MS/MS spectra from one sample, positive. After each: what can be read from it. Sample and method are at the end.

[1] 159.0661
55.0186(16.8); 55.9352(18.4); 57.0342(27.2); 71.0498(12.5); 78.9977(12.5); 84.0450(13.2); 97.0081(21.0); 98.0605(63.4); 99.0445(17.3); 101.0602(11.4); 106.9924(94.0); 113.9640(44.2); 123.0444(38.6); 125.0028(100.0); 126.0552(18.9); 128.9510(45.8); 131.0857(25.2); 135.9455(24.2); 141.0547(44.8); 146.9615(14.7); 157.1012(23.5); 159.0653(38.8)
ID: Best ion formula, uncertain: C7H11O4+. This scan alone may not settle the call. RT 2.9 min.

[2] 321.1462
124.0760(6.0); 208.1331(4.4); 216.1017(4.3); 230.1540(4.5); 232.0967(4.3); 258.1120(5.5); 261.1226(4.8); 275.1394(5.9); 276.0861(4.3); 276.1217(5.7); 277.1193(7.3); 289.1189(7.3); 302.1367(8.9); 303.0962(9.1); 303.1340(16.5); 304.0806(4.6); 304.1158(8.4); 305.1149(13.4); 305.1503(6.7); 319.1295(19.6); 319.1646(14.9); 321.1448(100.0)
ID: The ion is C16H21N2O5+. RT 2.9 min.
Peaks:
- m/z 124.0760 C7H10NO+
- m/z 208.1331 C12H18NO2+
- m/z 216.1017 C13H14NO2+
- m/z 230.1540 C15H20NO+ (loss of CHNO4)
- m/z 232.0967 C13H14NO3+ (loss of C3H7NO2)
- m/z 258.1120 C15H16NO3+ (loss of CH5NO2)
- m/z 261.1226 C14H17N2O3+ (loss of C2H4O2)
- m/z 275.1394 C15H19N2O3+ (loss of CH2O2)
- m/z 276.0861 C14H14NO5+ (loss of C2H7N)
- m/z 277.1193 C14H17N2O4+ (loss of C2H4O)
- m/z 289.1189 C15H17N2O4+ (loss of CH4O)
- m/z 303.1340 C16H19N2O4+ (loss of H2O)
- m/z 305.1149 C15H17N2O5+ (loss of CH4)
- m/z 321.1448 precursor

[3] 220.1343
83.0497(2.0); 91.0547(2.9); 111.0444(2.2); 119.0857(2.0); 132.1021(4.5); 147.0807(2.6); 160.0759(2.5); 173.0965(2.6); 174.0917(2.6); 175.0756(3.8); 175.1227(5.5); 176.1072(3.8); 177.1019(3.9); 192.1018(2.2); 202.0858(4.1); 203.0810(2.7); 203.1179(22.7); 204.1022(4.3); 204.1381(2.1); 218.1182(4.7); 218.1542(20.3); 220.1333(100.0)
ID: Best ion formula, uncertain: C13H18NO2+. This scan alone may not settle the call. RT 2.8 min.

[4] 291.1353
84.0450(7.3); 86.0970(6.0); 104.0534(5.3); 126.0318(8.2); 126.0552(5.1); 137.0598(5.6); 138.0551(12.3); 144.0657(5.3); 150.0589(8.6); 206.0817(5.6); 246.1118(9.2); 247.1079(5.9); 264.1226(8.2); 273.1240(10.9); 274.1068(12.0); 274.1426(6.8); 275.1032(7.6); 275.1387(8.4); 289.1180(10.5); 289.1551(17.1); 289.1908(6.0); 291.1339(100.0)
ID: Best ion formula, uncertain: C15H19N2O4+. RT 2.8 min.
Peaks:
- m/z 84.0450 C4H6NO+
- m/z 86.0970 C5H12N+
- m/z 126.0318 C6H6O3+•
- m/z 126.0552 C6H8NO2+
- m/z 137.0598 C8H9O2+
- m/z 138.0551 C7H8NO2+
- m/z 144.0657 C6H10NO3+
- m/z 206.0817 C11H12NO3+ (loss of C4H7NO)
- m/z 246.1118 C14H16NO3+ (loss of CH3NO)
- m/z 247.1079 C13H15N2O3+ (loss of C2H4O)
- m/z 264.1226 C14H18NO4+ (loss of HCN)
- m/z 273.1240 C15H17N2O3+ (loss of H2O)
- m/z 274.1068 C15H16NO4+ (loss of NH3)
- m/z 275.1032 C14H15N2O4+ (loss of CH4)
- m/z 291.1339 precursor

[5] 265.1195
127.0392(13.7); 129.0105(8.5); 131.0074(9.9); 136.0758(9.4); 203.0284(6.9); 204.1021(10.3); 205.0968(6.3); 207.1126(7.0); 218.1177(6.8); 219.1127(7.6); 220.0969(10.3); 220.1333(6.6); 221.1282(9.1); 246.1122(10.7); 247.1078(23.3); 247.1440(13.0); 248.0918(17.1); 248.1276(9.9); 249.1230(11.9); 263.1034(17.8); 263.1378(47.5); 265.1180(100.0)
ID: Best ion formula, uncertain: C13H17N2O4+. RT 2.8 min.
Peaks:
- m/z 127.0392 C6H7O3+
- m/z 136.0758 C8H10NO+
- m/z 204.1021 C12H14NO2+ (loss of CH3NO2)
- m/z 205.0968 C11H13N2O2+ (loss of C2H4O2)
- m/z 207.1126 C11H15N2O2+ (loss of C2H2O2)
- m/z 219.1127 C12H15N2O2+ (loss of CH2O2)
- m/z 220.0969 C12H14NO3+ (loss of CH3NO)
- m/z 221.1282 C12H17N2O2+ (loss of CO2)
- m/z 247.1078 C13H15N2O3+ (loss of H2O)
- m/z 248.0918 C13H14NO4+ (loss of NH3)
- m/z 265.1180 precursor

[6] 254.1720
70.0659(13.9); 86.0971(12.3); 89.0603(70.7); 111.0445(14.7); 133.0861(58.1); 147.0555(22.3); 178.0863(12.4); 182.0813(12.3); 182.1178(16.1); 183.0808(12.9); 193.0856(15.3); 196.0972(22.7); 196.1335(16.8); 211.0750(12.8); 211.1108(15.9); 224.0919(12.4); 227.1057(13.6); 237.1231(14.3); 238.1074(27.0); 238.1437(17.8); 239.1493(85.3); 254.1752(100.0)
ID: By mass alone: 89.0603 C4H9O2+, 86.0971 C5H12N+, 70.0659 C4H8N+. Often a marker: 89.0603 (polyethylene glycol unit), 70.0659 (proline immonium); isomers are possible. RT 2.9 min.

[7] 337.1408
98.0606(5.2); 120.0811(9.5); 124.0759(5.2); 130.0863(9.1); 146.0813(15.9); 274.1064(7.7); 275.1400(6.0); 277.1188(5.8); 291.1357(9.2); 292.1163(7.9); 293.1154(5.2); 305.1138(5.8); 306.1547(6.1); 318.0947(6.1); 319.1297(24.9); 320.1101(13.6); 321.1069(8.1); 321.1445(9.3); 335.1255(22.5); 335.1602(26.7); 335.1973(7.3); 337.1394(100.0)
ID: The ion is C16H21N2O6+. RT 2.8 min.
Peaks:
- m/z 98.0606 C5H8NO+
- m/z 120.0811 C8H10N+
- m/z 124.0759 C7H10NO+
- m/z 130.0863 C6H12NO2+
- m/z 146.0813 C6H12NO3+
- m/z 274.1064 C15H16NO4+ (loss of CH5NO2)
- m/z 275.1400 C15H19N2O3+ (loss of CH2O3)
- m/z 277.1188 C14H17N2O4+ (loss of C2H4O2)
- m/z 291.1357 C15H19N2O4+ (loss of CH2O2)
- m/z 293.1154 C14H17N2O5+ (loss of C2H4O)
- m/z 305.1138 C15H17N2O5+ (loss of CH4O)
- m/z 319.1297 C16H19N2O5+ (loss of H2O)
- m/z 337.1394 precursor

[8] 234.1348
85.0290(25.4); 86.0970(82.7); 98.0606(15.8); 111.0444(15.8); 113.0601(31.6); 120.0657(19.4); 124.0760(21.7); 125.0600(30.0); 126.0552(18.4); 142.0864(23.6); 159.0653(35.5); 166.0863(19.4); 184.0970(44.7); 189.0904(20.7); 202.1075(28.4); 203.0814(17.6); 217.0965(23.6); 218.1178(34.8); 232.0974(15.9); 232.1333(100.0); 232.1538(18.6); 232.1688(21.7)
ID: Ion C10H20NO5+, likely [M+H]+ of C10H19NO5; structure open. RT 2.8 min.
Peaks:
- m/z 85.0290 C4H5O2+
- m/z 86.0970 C5H12N+
- m/z 98.0606 C5H8NO+
- m/z 111.0444 C6H7O2+
- m/z 113.0601 C6H9O2+
- m/z 120.0657 C4H10NO3+
- m/z 124.0760 C7H10NO+
- m/z 125.0600 C7H9O2+
- m/z 126.0552 C6H8NO2+
- m/z 142.0864 C7H12NO2+ (loss of C3H8O3)
- m/z 159.0653 C7H11O4+ (loss of C3H9NO)
- m/z 166.0863 C9H12NO2+ (loss of CH8O3)
- m/z 184.0970 C9H14NO3+ (loss of CH6O2)
- m/z 202.1075 C9H16NO4+ (loss of CH4O)

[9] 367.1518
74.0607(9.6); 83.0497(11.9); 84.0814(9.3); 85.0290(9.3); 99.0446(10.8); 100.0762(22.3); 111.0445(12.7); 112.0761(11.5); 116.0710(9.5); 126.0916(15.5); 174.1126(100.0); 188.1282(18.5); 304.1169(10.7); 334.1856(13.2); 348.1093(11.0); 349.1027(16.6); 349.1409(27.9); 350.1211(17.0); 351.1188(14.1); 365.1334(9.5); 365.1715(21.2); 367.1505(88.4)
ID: Best ion formula, uncertain: C17H23N2O7+. RT 2.8 min.
Peaks:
- m/z 74.0607 C3H8NO+
- m/z 83.0497 C5H7O+
- m/z 84.0814 C5H10N+
- m/z 85.0290 C4H5O2+
- m/z 99.0446 C5H7O2+
- m/z 100.0762 C5H10NO+
- m/z 111.0445 C6H7O2+
- m/z 112.0761 C6H10NO+
- m/z 116.0710 C5H10NO2+
- m/z 126.0916 C7H12NO+
- m/z 174.1126 C8H16NO3+
- m/z 188.1282 C9H18NO3+
- m/z 304.1169 C16H18NO5+ (loss of CH5NO2)
- m/z 349.1409 C17H21N2O6+ (loss of H2O)
- m/z 351.1188 C16H19N2O7+ (loss of CH4)
- m/z 367.1505 precursor

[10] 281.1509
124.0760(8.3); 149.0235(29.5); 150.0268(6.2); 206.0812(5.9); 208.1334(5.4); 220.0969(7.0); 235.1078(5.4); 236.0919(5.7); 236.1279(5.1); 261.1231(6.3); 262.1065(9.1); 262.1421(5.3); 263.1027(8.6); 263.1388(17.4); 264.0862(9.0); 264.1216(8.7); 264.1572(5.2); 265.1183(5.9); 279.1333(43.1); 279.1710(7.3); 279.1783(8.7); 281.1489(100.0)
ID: Best ion formula, uncertain: C14H21N2O4+. RT 2.8 min.

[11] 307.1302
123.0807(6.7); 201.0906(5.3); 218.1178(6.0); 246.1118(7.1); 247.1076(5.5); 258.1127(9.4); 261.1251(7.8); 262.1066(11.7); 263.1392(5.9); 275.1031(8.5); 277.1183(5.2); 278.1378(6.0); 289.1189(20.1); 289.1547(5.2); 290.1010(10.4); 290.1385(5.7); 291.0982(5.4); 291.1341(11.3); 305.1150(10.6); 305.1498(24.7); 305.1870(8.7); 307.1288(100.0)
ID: Best ion formula, uncertain: C15H19N2O5+. RT 2.9 min.
Peaks:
- m/z 123.0807 C8H11O+
- m/z 201.0906 C13H13O2+
- m/z 218.1178 C13H16NO2+ (loss of C2H3NO3)
- m/z 246.1118 C14H16NO3+ (loss of CH3NO2)
- m/z 247.1076 C13H15N2O3+ (loss of C2H4O2)
- m/z 261.1251 C14H17N2O3+ (loss of CH2O2)
- m/z 262.1066 C14H16NO4+ (loss of CH3NO)
- m/z 263.1392 C14H19N2O3+ (loss of CO2)
- m/z 275.1031 C14H15N2O4+ (loss of CH4O)
- m/z 277.1183 C14H17N2O4+ (loss of CH2O)
- m/z 289.1189 C15H17N2O4+ (loss of H2O)
- m/z 291.0982 C14H15N2O5+ (loss of CH4)
- m/z 307.1288 precursor

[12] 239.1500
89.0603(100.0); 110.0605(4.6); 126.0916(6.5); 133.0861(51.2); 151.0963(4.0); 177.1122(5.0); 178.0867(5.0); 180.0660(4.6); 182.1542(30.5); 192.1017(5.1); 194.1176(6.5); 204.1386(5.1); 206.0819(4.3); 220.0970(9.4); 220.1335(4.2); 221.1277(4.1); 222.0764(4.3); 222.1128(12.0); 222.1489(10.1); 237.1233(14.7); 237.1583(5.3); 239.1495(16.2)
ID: Tentatively pentaethylene glycol, OCCOCCOCCOCCOCCO or a related isomer (C10H22O6, [M+H]+). RT 2.9 min.
Peaks:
- m/z 89.0603 C4H9O2+
- m/z 133.0861 C6H13O3+
- m/z 177.1122 C8H17O4+ (loss of C2H6O2)
- m/z 239.1495 precursor
Structure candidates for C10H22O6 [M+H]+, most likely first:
- 43% pentaethylene glycol, OCCOCCOCCOCCOCCO
- 57% none of these

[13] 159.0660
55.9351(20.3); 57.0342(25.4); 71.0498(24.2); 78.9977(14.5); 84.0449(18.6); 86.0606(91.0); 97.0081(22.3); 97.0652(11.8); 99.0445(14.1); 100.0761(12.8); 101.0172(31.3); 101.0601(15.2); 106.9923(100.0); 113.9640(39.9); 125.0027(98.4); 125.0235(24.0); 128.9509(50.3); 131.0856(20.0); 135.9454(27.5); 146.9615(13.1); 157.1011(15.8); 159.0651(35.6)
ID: Ion C7H11O4+, likely [M+H]+ of C7H10O4; structure open. Some main peaks are unassigned, so the spectrum may be mixed. RT 2.8 min.

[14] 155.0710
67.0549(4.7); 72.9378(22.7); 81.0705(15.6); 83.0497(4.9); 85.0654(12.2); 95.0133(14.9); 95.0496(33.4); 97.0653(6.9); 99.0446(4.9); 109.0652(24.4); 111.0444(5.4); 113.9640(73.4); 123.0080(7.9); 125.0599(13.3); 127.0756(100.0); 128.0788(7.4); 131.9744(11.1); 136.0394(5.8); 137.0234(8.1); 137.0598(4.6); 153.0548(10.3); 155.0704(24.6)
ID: Ion C8H11O3+, likely [M+H]+ of C8H10O3; structure open. RT 2.8 min.
Peaks:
- m/z 67.0549 C5H7+ (loss of C3H4O3)
- m/z 81.0705 C6H9+ (loss of C2H2O3)
- m/z 83.0497 C5H7O+ (loss of C3H4O2)
- m/z 85.0654 C5H9O+ (loss of C3H2O2)
- m/z 95.0133 C5H3O2+ (loss of C3H8O)
- m/z 95.0496 C6H7O+ (loss of C2H4O2)
- m/z 97.0653 C6H9O+ (loss of C2H2O2)
- m/z 99.0446 C5H7O2+ (loss of C3H4O)
- m/z 109.0652 C7H9O+ (loss of CH2O2)
- m/z 111.0444 C6H7O2+ (loss of C2H4O)
- m/z 125.0599 C7H9O2+ (loss of CH2O)
- m/z 127.0756 C7H11O2+ (loss of CO)
- m/z 137.0598 C8H9O2+ (loss of H2O)
- m/z 155.0704 precursor

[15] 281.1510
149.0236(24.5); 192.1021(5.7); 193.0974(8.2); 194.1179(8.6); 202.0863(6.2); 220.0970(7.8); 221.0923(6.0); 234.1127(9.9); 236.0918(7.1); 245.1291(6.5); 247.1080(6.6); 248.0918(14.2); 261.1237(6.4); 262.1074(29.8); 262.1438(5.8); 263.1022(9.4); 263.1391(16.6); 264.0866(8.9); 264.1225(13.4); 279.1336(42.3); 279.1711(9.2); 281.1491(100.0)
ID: Ion C14H21N2O4+, likely [M+H]+ of C14H20N2O4; structure open. RT 2.9 min.
Peaks:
- m/z 149.0236 C8H5O3+
- m/z 192.1021 C11H14NO2+ (loss of C3H7NO2)
- m/z 193.0974 C10H13N2O2+ (loss of C4H8O2)
- m/z 194.1179 C11H16NO2+ (loss of C3H5NO2)
- m/z 202.0863 C12H12NO2+ (loss of C2H9NO2)
- m/z 220.0970 C12H14NO3+ (loss of C2H7NO)
- m/z 221.0923 C11H13N2O3+ (loss of C3H8O)
- m/z 234.1127 C13H16NO3+ (loss of CH5NO)
- m/z 236.0918 C12H14NO4+ (loss of C2H7N)
- m/z 245.1291 C14H17N2O2+ (loss of 2 H2O)
- m/z 247.1080 C13H15N2O3+ (loss of CH6O)
- m/z 263.1391 C14H19N2O3+ (loss of H2O)
- m/z 264.1225 C14H18NO4+ (loss of NH3)
- m/z 281.1491 precursor

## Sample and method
Listed for the study as a whole: Synechococcus, environmental samples
Mass spectrometer: Q Exactive HF-X
Preparation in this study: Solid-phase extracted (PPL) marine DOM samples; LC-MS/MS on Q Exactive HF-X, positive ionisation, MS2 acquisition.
Method: positive mode, MS2, Q Exactive HF-X
Project: DOM Interlab-LCMS 2021 - lab 18
Accession: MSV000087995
